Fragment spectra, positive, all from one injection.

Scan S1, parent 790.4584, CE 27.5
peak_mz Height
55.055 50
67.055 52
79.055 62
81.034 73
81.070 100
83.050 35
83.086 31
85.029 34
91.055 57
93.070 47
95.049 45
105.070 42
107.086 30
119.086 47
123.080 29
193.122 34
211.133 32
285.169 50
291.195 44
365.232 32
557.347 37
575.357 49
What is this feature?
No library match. Formula: undetermined. By mass alone: 123.080 C8H11O+, 119.086 C9H11+, 107.086 C8H11+, 105.070 C8H9+, 95.049 C6H7O+, 93.070 C7H9+, 91.055 C7H7+, 85.029 C4H5O2+, 83.086 C6H11+, 83.050 C5H7O+, 81.070 C6H9+, 81.034 C5H5O+, 79.055 C6H7+.

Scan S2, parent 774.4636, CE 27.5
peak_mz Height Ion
55.055 56 C4H7+
67.055 57 C5H7+
79.055 59 C6H7+
81.034 74 C5H5O+
81.070 72 C6H9+
83.086 50 C6H11+
85.029 38 C4H5O2+
91.055 69 C7H7+
93.070 58 C7H9+
95.049 100 C6H7O+
95.086 38 C7H11+
105.070 57 C8H9+
107.086 39 C8H11+
119.086 48 C9H11+
149.096 33 C10H13O+
193.122 39 C12H17O2+
211.132 43 C12H19O3+
275.200 50 C18H27O2+
285.169 53
367.247 38 C21H35O5+
559.362 47
577.372 70 C33H53O8+ loss of C6H15NO6
Which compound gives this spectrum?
Likely formula C39H64O14 ([M+NH4]+, ion C39H68NO14+). Confidence 0.79.

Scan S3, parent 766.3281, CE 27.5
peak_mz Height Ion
65.039 7 C5H5+
110.037 7
111.044 10 C6H7O2+
121.029 7 C7H5O2+
125.060 12 C7H9O2+
133.028 5 C8H5O2+
137.060 7 C8H9O2+
153.055 18 C8H9O3+
240.078 9
253.086 18 C16H13O3+
253.122 5 C17H17O2+
255.101 5 C16H15O3+
281.117 7 C18H17O3+
283.096 9 C17H15O4+
299.127 9
309.111 9
313.107 12 C18H17O5+
313.143 5 C19H21O4+
327.122 32 C19H19O5+
359.148 100 C20H23O6+
371.148 10
389.159 9 C21H25O7+
Annotation?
Likely formula C37H48O16 ([M+NH4]+, ion C37H52NO16+). Confidence 0.88.

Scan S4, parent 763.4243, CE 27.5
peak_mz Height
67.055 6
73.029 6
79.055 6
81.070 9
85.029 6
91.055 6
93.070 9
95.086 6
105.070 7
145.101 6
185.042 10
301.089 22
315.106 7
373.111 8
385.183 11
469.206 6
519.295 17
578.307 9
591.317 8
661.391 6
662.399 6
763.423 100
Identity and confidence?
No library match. Formula: undetermined. By mass alone: 145.101 C11H13+, 105.070 C8H9+, 93.070 C7H9+, 91.055 C7H7+, 85.029 C4H5O2+, 81.070 C6H9+, 73.029 C3H5O2+.

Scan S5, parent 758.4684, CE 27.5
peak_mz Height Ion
55.019 21 C3H3O+
55.055 46 C4H7+
57.034 36 C3H5O+
67.055 100 C5H7+
69.071 25 C5H9+
79.055 73 C6H7+
81.070 88 C6H9+
91.055 53 C7H7+
93.070 80 C7H9+
95.049 23 C6H7O+
95.086 59 C7H11+
105.070 35 C8H9+
107.086 43 C8H11+
109.101 26 C8H13+
119.086 27 C9H11+
121.101 26 C9H13+
129.054 40 C6H9O3+
131.085 22 C10H11+
157.086 21 C8H13O3+
301.164 49 C15H25O6+
335.257 70
561.378 88 C33H53O7+ loss of C6H15NO6
What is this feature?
Likely formula C39H64O13 ([M+NH4]+, ion C39H68NO13+). Confidence 0.75.

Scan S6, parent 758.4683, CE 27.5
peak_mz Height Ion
55.055 33 C4H7+
67.055 63 C5H7+
79.055 68 C6H7+
81.034 49 C5H5O+
81.070 68 C6H9+
91.055 100 C7H7+
93.070 73 C7H9+
95.050 27 C6H7O+
95.086 36 C7H11+
105.070 94 C8H9+
107.086 38 C8H11+
119.086 72 C9H11+
129.070 24 C10H9+
131.085 38 C10H11+
133.101 52 C10H13+
145.101 29 C11H13+
147.117 47 C11H15+
157.101 22 C12H13+
259.205 45 C18H27O+
285.169 27 C15H25O5+
333.242 33 C21H33O3+
543.367 63
Which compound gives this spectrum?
Likely formula C39H64O13 ([M+NH4]+, ion C39H68NO13+). Confidence 0.81.

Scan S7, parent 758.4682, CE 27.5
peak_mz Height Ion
55.055 31 C4H7+
67.055 59 C5H7+
79.055 74 C6H7+
81.034 63 C5H5O+
81.070 67 C6H9+
91.055 100 C7H7+
93.070 74 C7H9+
95.049 38 C6H7O+
95.086 40 C7H11+
105.070 80 C8H9+
107.086 37 C8H11+
119.086 76 C9H11+
121.101 30 C9H13+
131.085 35 C10H11+
133.101 50 C10H13+
147.117 41 C11H15+
193.122 32 C12H17O2+
211.132 29 C12H19O3+
259.205 42 C18H27O+
285.169 40 C15H25O5+
333.241 39
543.367 60
Which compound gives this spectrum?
Likely formula C39H64O13 ([M+NH4]+, ion C39H68NO13+). Confidence 0.81.

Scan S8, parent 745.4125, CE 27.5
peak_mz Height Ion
61.029 4 C2H5O2+
67.055 13 C5H7+
79.055 10 C6H7+
81.034 8 C5H5O+
81.070 15 C6H9+
85.029 4 C4H5O2+
91.055 6 C7H7+
93.070 12 C7H9+
95.049 6 C6H7O+
95.086 9 C7H11+
97.029 6 C5H5O2+
105.070 11 C8H9+
107.086 8 C8H11+
109.102 6 C8H13+
119.086 6 C9H11+
133.101 3 C10H13+
135.117 6 C10H15+
163.112 3 C11H15O+
249.109 11 C12H18NaO4+
467.189 10 C21H32NaO10+
519.291 6
745.412 100 C39H62NaO12+ precursor
Which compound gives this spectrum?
Likely formula C39H62O12 ([M+Na]+, ion C39H62NaO12+). Confidence 0.76.

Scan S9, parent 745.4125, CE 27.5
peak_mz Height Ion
61.029 4 C2H5O2+
67.055 13 C5H7+
79.055 10 C6H7+
81.034 8 C5H5O+
81.070 15 C6H9+
85.029 4 C4H5O2+
91.055 6 C7H7+
93.070 12 C7H9+
95.049 6 C6H7O+
95.086 9 C7H11+
97.029 6 C5H5O2+
105.070 11 C8H9+
107.086 8 C8H11+
109.102 6 C8H13+
119.086 6 C9H11+
133.101 3 C10H13+
135.117 6 C10H15+
163.112 3 C11H15O+
249.109 11 C12H18NaO4+
467.189 10 C21H32NaO10+
519.291 6
745.412 100 C39H62NaO12+ precursor
Identity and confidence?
Likely formula C39H62O12 ([M+Na]+, ion C39H62NaO12+). Confidence 0.76.

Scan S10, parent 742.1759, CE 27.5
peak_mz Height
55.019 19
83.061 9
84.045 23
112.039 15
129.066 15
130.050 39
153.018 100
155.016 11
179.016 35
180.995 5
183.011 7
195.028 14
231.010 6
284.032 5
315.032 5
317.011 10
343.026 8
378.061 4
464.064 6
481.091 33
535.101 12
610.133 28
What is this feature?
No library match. Formula: undetermined. By mass alone: 130.050 C5H8NO3+, 129.066 C5H9N2O2+, 112.039 C5H6NO2+, 84.045 C4H6NO+, 83.061 C4H7N2+.

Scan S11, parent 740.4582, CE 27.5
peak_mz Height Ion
55.055 23 C4H7+
57.034 14 C3H5O+
67.055 57 C5H7+
69.071 20 C5H9+
79.055 59 C6H7+
81.070 67 C6H9+
91.055 26 C7H7+
93.070 82 C7H9+
95.049 15 C6H7O+
95.086 76 C7H11+
105.070 25 C8H9+
107.086 47 C8H11+
109.101 20 C8H13+
119.086 22 C9H11+
121.101 28 C9H13+
135.117 56 C10H15+
145.101 39 C11H13+
163.112 62 C11H15O+
227.128 47 C12H19O4+
283.154 47 C15H23O5+
335.257 100 C21H35O3+
543.367 81 C33H51O6+ loss of C6H15NO6
What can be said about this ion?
Ion formula probably C39H66NO12+. Confidence 0.64.

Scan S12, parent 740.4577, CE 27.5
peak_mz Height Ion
55.055 30 C4H7+
57.034 20 C3H5O+
67.055 64 C5H7+
69.071 23 C5H9+
79.055 66 C6H7+
81.070 72 C6H9+
83.086 19 C6H11+
91.055 32 C7H7+
93.070 100 C7H9+
95.086 100 C7H11+
105.070 29 C8H9+
107.086 68 C8H11+
117.070 19 C9H9+
119.086 27 C9H11+
121.101 40 C9H13+
135.117 93 C10H15+
145.101 57 C11H13+
163.111 95 C11H15O+
227.127 87 C12H19O4+
283.154 95 C15H23O5+
335.257 98
543.367 95 C33H51O6+ loss of C6H15NO6
Which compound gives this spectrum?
Ion formula probably C39H66NO12+. Confidence 0.64.

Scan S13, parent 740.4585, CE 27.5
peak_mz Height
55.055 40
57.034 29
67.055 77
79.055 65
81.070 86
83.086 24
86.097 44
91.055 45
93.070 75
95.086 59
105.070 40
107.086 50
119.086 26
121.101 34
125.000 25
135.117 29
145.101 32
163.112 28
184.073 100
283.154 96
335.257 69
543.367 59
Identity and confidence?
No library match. Formula candidates: C39H66NO12+ (80% of fragment height). If C39H66NO12+: assigned ions: 543.367 C33H51O6+, 283.154 C15H23O5+, 163.112 C11H15O+, 145.101 C11H13+, 135.117 C10H15+, 121.101 C9H13+, 119.086 C9H11+, 107.086 C8H11+, 105.070 C8H9+, 95.086 C7H11+, 93.070 C7H9+, 91.055 C7H7+, 86.097 C5H12N+, 83.086 C6H11+, 81.070 C6H9+, 79.055 C6H7+, 67.055 C5H7+, 57.034 C3H5O+, 55.055 C4H7+.

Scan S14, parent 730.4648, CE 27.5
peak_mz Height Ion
60.082 9 C3H10N+
67.055 1
71.074 5
86.097 47 C5H12N+
93.070 1
98.984 4 H4O4P+
104.107 3
125.000 34 C2H6O4P+
184.073 100 C5H15NO4P+
730.464 11 C38H69NO10P+ precursor
What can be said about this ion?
Probably PC 30:4;O2, C38H69NO10P, as [M]+. Confidence 0.86.

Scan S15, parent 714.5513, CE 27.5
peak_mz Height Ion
55.055 10 C4H7+
67.055 16 C5H7+
69.071 12 C5H9+
79.055 14 C6H7+
81.070 13 C6H9+
82.066 10 C5H8N+
83.086 6 C6H11+
91.055 10 C7H7+
93.070 13 C7H9+
94.065 26 C6H8N+
95.073 14
95.086 9 C7H11+
96.081 8 C6H10N+
105.070 8 C8H9+
119.086 7 C9H11+
121.101 8 C9H13+
250.253 8 C17H32N+
262.252 100 C18H32N+
280.262 7
516.477 28 C34H62NO2+ loss of C6H14O7
534.487 18 C34H64NO3+ loss of C6H12O6
696.539 8
Annotation?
Tentatively the lipid HexCer 34:2;O3 (C40H75NO9, [M+H]+). Confidence 0.60.

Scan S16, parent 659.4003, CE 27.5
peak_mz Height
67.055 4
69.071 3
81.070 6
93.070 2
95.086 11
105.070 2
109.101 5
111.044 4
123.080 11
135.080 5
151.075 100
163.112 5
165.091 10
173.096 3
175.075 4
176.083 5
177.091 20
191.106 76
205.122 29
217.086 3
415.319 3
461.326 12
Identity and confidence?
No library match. Formula candidates: C34H59O12+ (92% of fragment height). Top candidate: [M+H]+ of C34H58O12. If C34H59O12+: peaks explained: 461.326 C28H45O5+, 205.122 C13H17O2+, 191.106 C12H15O2+, 177.091 C11H13O2+, 175.075 C11H11O2+, 165.091 C10H13O2+, 163.112 C11H15O+, 151.075 C9H11O2+, 135.080 C9H11O+, 123.080 C8H11O+, 109.101 C8H13+, 95.086 C7H11+, 81.070 C6H9+.

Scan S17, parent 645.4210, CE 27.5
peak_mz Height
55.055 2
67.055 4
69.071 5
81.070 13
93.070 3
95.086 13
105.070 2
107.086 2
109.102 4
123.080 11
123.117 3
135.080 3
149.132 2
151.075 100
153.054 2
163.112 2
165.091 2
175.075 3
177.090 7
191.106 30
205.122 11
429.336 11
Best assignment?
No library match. Formula candidates: C34H61O11+ (87% of fragment height). Top candidate: [M+H]+ of C34H60O11. If C34H61O11+: main product ions: 205.122 C13H17O2+, 191.106 C12H15O2+, 177.090 C11H13O2+, 151.075 C9H11O2+, 123.080 C8H11O+, 95.086 C7H11+, 81.070 C6H9+, 69.071 C5H9+, 67.055 C5H7+.

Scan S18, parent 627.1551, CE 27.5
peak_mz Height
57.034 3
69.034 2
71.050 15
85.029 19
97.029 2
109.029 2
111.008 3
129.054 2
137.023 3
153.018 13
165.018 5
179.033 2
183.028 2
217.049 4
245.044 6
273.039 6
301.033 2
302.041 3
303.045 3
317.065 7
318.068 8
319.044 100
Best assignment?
The ion is C27H31O17+.

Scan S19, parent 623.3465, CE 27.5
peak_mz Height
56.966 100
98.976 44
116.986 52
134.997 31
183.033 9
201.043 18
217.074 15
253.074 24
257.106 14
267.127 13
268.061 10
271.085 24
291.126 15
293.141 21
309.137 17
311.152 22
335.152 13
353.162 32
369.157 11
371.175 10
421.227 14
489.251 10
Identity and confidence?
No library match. Formula: undetermined.

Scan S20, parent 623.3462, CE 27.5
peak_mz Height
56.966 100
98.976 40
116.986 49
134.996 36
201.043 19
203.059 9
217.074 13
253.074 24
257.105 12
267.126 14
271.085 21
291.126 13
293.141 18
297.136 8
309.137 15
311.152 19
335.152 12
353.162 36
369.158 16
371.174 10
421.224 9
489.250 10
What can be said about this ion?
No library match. Formula: undetermined.

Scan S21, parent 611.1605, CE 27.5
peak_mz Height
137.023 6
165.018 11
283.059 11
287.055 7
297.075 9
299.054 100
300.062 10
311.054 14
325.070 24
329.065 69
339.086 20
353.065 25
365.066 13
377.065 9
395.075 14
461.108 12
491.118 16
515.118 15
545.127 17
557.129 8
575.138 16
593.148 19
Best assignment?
The ion is C27H31O16+.

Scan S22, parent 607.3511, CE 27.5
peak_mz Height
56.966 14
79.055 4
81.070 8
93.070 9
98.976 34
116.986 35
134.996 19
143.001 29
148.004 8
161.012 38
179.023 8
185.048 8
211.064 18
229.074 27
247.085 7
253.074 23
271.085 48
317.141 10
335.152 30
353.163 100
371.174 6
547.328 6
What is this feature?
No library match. Formula: undetermined. By mass alone: 93.070 C7H9+, 81.070 C6H9+.

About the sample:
Species named by the depositors: Illicium henryi
Acquired on: Q Exactive
Data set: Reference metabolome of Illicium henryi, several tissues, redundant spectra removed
